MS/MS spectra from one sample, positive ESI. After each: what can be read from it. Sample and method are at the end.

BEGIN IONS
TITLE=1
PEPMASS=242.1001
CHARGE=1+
242.0996 999 C9H17NNaO5+ (precursor)
201.0734 273 C7H14NaO5+ (C2H3N lost)
224.0903 35 C9H15NNaO4+ (H2O lost)
210.0734 25 C8H13NNaO4+ (CH4O lost)
95.0857 14 C7H11+ (C2H6NNaO5 lost)
166.0972 12
191.8115 11
END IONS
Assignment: Ion formula probably C9H17NNaO5+. A better scan would help confirm this. Retention 1.0 min.

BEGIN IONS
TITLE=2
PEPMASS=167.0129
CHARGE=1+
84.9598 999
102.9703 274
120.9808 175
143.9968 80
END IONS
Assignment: Reads as inorganic or metal-containing ion. Retention 1.0 min.

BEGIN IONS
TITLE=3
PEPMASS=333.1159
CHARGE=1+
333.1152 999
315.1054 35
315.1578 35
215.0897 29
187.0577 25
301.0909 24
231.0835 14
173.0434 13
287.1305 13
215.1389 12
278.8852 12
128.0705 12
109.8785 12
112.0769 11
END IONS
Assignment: Ion formula probably C12H22NaO9+. A better scan would help confirm this. Retention 1.0 min.

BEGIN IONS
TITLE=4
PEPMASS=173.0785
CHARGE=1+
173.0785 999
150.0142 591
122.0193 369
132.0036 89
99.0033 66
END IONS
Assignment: Ion formula probably C6H14NaO4+. A better scan would help confirm this. Retention 1.0 min.

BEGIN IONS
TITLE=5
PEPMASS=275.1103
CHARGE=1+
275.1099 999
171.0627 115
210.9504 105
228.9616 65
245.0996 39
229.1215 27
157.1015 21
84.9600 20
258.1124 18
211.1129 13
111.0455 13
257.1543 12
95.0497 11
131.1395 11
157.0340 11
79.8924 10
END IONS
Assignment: The ion is C10H20NaO7+. A better scan would help confirm this. Retention 1.1 min.

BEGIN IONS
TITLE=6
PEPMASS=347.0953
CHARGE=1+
347.0941 999 C12H20NaO10+ (precursor)
287.0739 66 C10H16NaO8+ (C2H4O2 lost)
245.1014 28 C11H17O6+ (CH3NaO4 lost)
187.0568 22 C6H12NaO5+ (C6H8O5 lost)
329.1156 18
329.1779 16
140.1321 16
157.1020 15
173.0427 15 C5H10NaO5+ (C7H10O5 lost)
84.9718 14
94.9590 14
88.0941 14
END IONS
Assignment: Ion formula probably C12H20NaO10+. A better scan would help confirm this. Retention 1.2 min.

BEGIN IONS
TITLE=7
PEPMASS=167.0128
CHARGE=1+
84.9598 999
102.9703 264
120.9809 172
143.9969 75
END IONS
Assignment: Reads as inorganic or metal-containing ion. Retention 1.4 min.

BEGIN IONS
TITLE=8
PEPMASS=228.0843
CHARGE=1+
196.0581 999 C7H11NNaO4+ (CH4O lost)
228.0842 470 C8H15NNaO5+ (precursor)
163.9403 290
181.9507 214
128.9509 118
146.9612 95
186.9563 82
123.9456 65
105.9350 50
153.9562 48
135.9456 43
END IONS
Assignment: Ion formula probably C8H15NNaO5+. Retention 1.4 min.

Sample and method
Source given for the study: environmental samples
Mass spectrometer: Q Exactive
Study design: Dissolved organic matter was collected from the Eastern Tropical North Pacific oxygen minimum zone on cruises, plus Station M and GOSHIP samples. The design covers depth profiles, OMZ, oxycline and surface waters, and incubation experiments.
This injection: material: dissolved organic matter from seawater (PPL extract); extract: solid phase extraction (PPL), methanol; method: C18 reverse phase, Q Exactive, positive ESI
Title: Lab ETNP 2017 and 2018
